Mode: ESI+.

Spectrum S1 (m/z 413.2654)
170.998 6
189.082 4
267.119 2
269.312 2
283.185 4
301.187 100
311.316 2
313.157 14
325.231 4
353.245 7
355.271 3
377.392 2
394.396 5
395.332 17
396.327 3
Tentative composition C24H38NaO4+. A better scan would help confirm this. Elutes at 25.9 min.

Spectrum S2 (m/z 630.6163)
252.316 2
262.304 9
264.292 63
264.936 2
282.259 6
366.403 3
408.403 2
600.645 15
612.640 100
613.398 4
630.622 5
Tentative composition C42H80NO2+. A better scan would help confirm this. Some main peaks are unassigned, so the spectrum may be mixed. Elutes at 24.6 min.

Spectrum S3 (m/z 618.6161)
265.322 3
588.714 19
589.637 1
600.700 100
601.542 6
Reads as inorganic or metal-containing ion. A better scan would help confirm this. Elutes at 24.9 min.

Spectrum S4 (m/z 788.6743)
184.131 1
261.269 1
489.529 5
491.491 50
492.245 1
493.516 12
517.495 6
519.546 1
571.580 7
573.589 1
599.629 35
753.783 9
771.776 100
Tentative composition C49H90NO6+. A better scan would help confirm this. Some main peaks are unassigned, so the spectrum may be mixed. Elutes at 25.6 min.

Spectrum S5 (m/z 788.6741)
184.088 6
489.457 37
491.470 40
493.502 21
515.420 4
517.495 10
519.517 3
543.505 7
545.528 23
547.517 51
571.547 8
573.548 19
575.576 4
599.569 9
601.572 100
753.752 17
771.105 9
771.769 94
The ion is C49H90NO6+. A better scan would help confirm this. Elutes at 25.8 min.

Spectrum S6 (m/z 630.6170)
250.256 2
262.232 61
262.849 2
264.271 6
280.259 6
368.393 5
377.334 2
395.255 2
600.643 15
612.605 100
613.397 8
Likely the lipid Cer 42:2;O2 (C42H81NO3, [M+H-H2O]+). A better scan would help confirm this. Elutes at 24.8 min.
Fragment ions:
612.605 = C42H78NO+ loss of H2O

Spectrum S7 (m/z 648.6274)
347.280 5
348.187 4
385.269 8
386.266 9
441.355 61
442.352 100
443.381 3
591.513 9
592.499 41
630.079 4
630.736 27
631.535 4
Tentative composition C42H82NO3+. Elutes at 24.7 min.

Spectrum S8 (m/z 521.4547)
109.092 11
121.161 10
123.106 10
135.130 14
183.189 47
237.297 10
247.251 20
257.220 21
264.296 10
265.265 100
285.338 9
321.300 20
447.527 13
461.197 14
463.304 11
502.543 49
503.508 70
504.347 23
The ion is C33H61O4+. A better scan would help confirm this. Elutes at 26.1 min.

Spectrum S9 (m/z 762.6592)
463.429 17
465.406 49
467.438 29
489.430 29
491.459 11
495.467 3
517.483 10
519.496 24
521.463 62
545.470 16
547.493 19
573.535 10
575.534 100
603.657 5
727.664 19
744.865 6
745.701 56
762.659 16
The ion is C47H88NO6+. A better scan would help confirm this. Elutes at 25.7 min.

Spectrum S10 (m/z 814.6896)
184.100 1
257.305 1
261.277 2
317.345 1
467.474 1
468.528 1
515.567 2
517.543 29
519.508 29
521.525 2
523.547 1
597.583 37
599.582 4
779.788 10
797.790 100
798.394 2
The ion is C51H92NO6+. A better scan would help confirm this. Some main peaks are unassigned, so the spectrum may be mixed. Elutes at 25.7 min.

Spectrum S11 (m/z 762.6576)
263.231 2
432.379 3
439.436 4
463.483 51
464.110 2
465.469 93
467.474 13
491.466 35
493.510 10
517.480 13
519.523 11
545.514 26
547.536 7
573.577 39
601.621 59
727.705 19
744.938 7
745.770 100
The ion is C47H88NO6+. A better scan would help confirm this. Elutes at 25.5 min.

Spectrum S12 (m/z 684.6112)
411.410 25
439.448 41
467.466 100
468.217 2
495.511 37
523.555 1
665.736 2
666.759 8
The ion is C41H82NO6+. A better scan would help confirm this. Elutes at 25.3 min.

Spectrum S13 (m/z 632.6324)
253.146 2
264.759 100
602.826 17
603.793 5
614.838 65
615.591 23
The ion is C42H82NO2+. A better scan would help confirm this. Some main peaks are unassigned, so the spectrum may be mixed. Elutes at 25.3 min.

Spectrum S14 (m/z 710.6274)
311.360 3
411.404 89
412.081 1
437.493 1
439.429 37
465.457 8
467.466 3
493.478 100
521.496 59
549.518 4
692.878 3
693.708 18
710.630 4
The ion is C43H84NO6+. A better scan would help confirm this. Some main peaks are unassigned, so the spectrum may be mixed. Elutes at 25.3 min.

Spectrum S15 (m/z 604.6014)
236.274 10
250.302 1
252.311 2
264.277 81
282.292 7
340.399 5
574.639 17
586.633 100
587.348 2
Tentative composition C40H78NO2+. A better scan would help confirm this. Some main peaks are unassigned, so the spectrum may be mixed. Elutes at 24.5 min.

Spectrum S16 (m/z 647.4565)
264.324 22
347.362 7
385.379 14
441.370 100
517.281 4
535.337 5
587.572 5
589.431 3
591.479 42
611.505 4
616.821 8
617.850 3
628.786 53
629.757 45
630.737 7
Tentative composition C42H64O3P+. A better scan would help confirm this. Elutes at 24.9 min.

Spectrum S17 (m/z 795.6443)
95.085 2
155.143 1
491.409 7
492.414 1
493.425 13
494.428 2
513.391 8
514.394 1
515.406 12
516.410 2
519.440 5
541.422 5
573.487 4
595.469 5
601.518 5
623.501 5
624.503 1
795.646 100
Tentative composition C49H88NaO6+. Elutes at 26.1 min.
Fragment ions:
95.085 = C7H11+
155.143 = C10H19O+
491.409 = C31H55O4+
493.425 = C31H57O4+
519.440 = C33H59O4+
595.469 = C37H64NaO4+
601.518 = C39H69O4+ loss of C10H19NaO2
623.501 = C39H68NaO4+ loss of C10H20O2
795.646 = C49H88NaO6+ (precursor)

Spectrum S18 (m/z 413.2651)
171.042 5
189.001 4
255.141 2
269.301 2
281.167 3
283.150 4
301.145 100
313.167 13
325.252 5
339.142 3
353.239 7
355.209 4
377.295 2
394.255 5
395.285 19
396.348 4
Tentative composition C24H38NaO4+. A better scan would help confirm this. Elutes at 25.5 min.

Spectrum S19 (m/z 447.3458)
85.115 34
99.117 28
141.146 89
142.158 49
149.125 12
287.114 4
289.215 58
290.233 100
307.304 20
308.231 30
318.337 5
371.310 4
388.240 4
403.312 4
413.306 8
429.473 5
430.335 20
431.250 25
Tentative composition C28H47O4+. Some main peaks are unassigned, so the spectrum may be mixed. Elutes at 25.9 min.

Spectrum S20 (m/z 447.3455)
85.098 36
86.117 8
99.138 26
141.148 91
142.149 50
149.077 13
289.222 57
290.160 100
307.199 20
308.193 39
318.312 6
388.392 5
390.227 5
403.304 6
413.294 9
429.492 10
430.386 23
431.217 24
Tentative composition C28H47O4+. Some main peaks are unassigned, so the spectrum may be mixed. Elutes at 25.3 min.

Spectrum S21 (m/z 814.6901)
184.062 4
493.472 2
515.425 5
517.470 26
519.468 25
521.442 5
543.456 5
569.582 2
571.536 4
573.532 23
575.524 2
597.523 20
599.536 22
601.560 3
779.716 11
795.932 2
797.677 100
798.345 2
Tentative composition C51H92NO6+. Elutes at 25.9 min.

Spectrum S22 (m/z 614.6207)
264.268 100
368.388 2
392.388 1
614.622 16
Likely the lipid Cer 42:1;O2 (C42H83NO3, [M+H-2H2O]+). Elutes at 25.4 min.
Fragment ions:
264.268 = C18H34N+
614.622 = C42H80NO+ (precursor)

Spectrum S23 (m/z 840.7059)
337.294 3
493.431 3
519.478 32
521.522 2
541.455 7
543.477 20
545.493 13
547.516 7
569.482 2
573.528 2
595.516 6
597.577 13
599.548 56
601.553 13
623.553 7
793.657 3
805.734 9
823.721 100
Tentative composition C53H94NO6+. Elutes at 26.0 min.

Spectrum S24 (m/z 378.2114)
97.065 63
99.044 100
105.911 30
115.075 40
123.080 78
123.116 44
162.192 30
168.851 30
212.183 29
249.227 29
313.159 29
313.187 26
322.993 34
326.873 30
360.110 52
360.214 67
Tentative composition C17H32NO8+. A better scan would help confirm this. Elutes at 25.1 min.

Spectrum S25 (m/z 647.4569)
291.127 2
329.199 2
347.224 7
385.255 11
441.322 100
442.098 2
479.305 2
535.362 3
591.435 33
The ion is C42H64O3P+. A better scan would help confirm this. Elutes at 24.7 min.

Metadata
Species: Homo sapiens
Instrument: LTQ Velos ETD
Material: blood plasma
Clinical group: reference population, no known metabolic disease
Method: LC-MS/MS lipidomics positive mode
Data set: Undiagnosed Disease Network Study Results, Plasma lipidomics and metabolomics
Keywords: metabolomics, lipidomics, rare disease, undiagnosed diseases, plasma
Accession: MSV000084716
